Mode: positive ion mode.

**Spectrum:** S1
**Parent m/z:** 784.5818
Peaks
784.5822; 233 C44H83NO8P+ precursor,
185.0773; 51,
184.1099; 18,
184.0736; 1000 C5H15NO4P+,
184.0356; 12
Interpretation: C44H83NO8P+; most likely C44H82NO8P as [M+H]+. No structure assigned. Retention time: 4.3 min. Energy setting: 20.

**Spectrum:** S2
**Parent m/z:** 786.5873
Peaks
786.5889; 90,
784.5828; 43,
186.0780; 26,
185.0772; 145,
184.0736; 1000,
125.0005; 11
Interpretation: A weak lead: PC 36:3, C44H82NO8P, [M+H]+. What was isolated is the M+2 isotope of that ion. Retention time: 4.3 min. Energy setting: 20.

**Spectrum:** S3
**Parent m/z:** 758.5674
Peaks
758.5683; 205 C42H81NO8P+ precursor,
185.0772; 64,
184.0736; 1000 C5H15NO4P+,
125.0001; 12
Interpretation: A weak lead: PC 34:2, C42H80NO8P, [M+H]+. Retention time: 4.3 min. Energy setting: 20.

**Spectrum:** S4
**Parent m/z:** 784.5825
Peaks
784.5834; 235 C44H83NO8P+ precursor,
185.0775; 54,
184.1099; 20,
184.0736; 1000 C5H15NO4P+
Interpretation: C44H83NO8P+; most likely C44H82NO8P as [M+H]+. No structure assigned. Retention time: 4.3 min. Energy setting: 20.

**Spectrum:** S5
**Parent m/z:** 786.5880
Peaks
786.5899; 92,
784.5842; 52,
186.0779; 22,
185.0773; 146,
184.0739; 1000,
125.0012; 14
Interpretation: Likely the lipid PC 36:3 (C44H82NO8P, [M+H]+). What was isolated is the M+2 isotope of that ion. Retention time: 4.3 min. Energy setting: 20.

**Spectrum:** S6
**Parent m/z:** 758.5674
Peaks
758.5682; 198 C42H81NO8P+ precursor,
186.0762; 12,
185.0778; 60,
184.0743; 1000 C5H15NO4P+
Interpretation: A weak lead: PC 34:2, C42H80NO8P, [M+H]+. Retention time: 4.3 min. Energy setting: 20.

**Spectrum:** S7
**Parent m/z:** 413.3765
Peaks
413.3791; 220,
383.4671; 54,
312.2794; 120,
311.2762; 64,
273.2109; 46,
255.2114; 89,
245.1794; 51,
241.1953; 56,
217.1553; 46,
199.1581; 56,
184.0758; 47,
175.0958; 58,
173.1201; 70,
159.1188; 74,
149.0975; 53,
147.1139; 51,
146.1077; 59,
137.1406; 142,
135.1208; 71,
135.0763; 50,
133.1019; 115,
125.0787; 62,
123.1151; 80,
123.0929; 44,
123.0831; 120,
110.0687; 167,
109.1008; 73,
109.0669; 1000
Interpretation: Best ion formula, uncertain: C29H49O+. Much of the strong signal is not assigned to this ion. Retention time: 4.3 min. Energy setting: 20.

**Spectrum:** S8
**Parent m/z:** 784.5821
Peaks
784.5812; 218 C44H83NO8P+ precursor,
185.0763; 52,
184.1103; 13,
184.0737; 1000 C5H15NO4P+
Interpretation: C44H83NO8P+; most likely C44H82NO8P as [M+H]+. No structure assigned. Likely class: Glycerophospholipids. Retention time: 4.3 min. Energy setting: 20.

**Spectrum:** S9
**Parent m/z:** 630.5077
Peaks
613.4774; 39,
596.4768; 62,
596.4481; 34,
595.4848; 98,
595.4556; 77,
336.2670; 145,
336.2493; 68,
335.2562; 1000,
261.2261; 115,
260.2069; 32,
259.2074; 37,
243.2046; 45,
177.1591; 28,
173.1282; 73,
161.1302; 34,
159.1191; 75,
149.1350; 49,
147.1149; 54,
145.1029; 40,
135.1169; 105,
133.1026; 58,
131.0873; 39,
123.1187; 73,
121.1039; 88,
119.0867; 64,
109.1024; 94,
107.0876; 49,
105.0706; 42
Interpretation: The ion is C39H68NO5+. A better scan would help confirm this. Retention time: 4.4 min. Energy setting: 20.

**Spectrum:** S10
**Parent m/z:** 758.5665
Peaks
758.5679; 75 C42H81NO8P+ precursor,
185.0806; 31,
185.0726; 24,
184.0742; 1000 C5H15NO4P+,
125.0011; 13
Interpretation: C42H81NO8P+; most likely C42H80NO8P as [M+H]+. No structure assigned. Retention time: 4.4 min. Energy setting: 20.

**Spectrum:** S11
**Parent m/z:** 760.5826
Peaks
760.5834; 199 C42H83NO8P+ precursor,
185.0774; 62,
184.0740; 1000 C5H15NO4P+,
184.0416; 11
Interpretation: C42H83NO8P+; most likely C42H82NO8P as [M+H]+. No structure assigned. Likely class: Glycerophospholipids. Retention time: 4.4 min. Energy setting: 20.

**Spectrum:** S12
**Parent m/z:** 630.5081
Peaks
613.4854; 74 C39H65O5+ (loss of NH3),
596.4935; 131,
596.4701; 329 C38H62NO4+ (loss of CH6O),
595.4703; 832 C39H63O4+ (loss of H2O + NH3),
337.2704; 97,
336.2563; 188 C20H34NO3+,
335.2577; 1000 C21H35O3+,
261.2306; 134,
261.2168; 89,
259.2095; 92,
183.1124; 101,
173.1341; 215 C13H17+,
163.1426; 99,
161.1308; 105,
159.1198; 146,
157.1013; 78 C12H13+,
149.1368; 102,
147.1222; 80,
147.1125; 74,
135.1171; 243,
133.1031; 85,
131.0830; 91,
123.1199; 135,
121.1025; 124,
119.0869; 130 C9H11+,
109.1008; 203 C8H13+,
107.0875; 267,
105.0710; 79 C8H9+
Interpretation: The ion is C39H68NO5+. Likely class: Glycerolipids. A better scan would help confirm this. Retention time: 4.4 min. Energy setting: 20.

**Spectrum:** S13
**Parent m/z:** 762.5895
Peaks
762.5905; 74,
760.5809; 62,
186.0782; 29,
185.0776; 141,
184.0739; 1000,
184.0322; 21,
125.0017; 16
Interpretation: Likely the lipid PC 34:1 (C42H82NO8P, [M+H]+). What was isolated is the M+2 isotope of that ion. Retention time: 4.4 min. Energy setting: 20.

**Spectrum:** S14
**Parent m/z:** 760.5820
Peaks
760.5811; 275 C42H83NO8P+ precursor,
185.0762; 54,
184.0739; 1000 C5H15NO4P+
Interpretation: C42H83NO8P+; most likely C42H82NO8P as [M+H]+. No structure assigned. Likely class: Glycerophospholipids. Retention time: 4.5 min. Energy setting: 20.

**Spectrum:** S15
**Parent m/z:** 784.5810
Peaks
185.0777; 58,
184.0741; 1000 C5H15NO4P+
Interpretation: C44H83NO8P+; most likely C44H82NO8P as [M+H]+. No structure assigned. Likely class: Glycerophospholipids. Retention time: 4.5 min. Energy setting: 20.

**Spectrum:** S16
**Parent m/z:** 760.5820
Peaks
760.5797; 221 C42H83NO8P+ precursor,
185.0753; 54,
184.0738; 1000 C5H15NO4P+
Interpretation: C42H83NO8P+; most likely C42H82NO8P as [M+H]+. No structure assigned. Likely class: Glycerophospholipids. Retention time: 4.5 min. Energy setting: 20.

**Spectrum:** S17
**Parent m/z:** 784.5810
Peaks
389.3189; 11,
185.0763; 40,
184.0731; 1000 C5H15NO4P+,
184.0376; 11
Interpretation: C44H83NO8P+; most likely C44H82NO8P as [M+H]+. No structure assigned. Retention time: 4.5 min. Energy setting: 20.

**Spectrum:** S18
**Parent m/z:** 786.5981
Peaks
786.5980; 232 C44H85NO8P+ precursor,
185.0750; 55,
184.0742; 1000 C5H15NO4P+
Interpretation: The ion is C44H85NO8P+. A better scan would help confirm this. Retention time: 4.5 min. Energy setting: 20.

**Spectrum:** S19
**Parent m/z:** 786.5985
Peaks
786.5973; 220 C44H85NO8P+ precursor,
185.0777; 53,
184.0736; 1000 C5H15NO4P+
Interpretation: The ion is C44H85NO8P+. Likely class: Glycerophospholipids. A better scan would help confirm this. Retention time: 4.5 min. Energy setting: 20.

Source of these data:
Listed for the study as a whole: Arabidopsis thaliana, Oryza sativa, Solanum melongena, blank sample
MS platform: Waters XEVO-G2QTOF
Dataset: A lipidome atlas in MS-DIAL 4 (Plants study)
Accession: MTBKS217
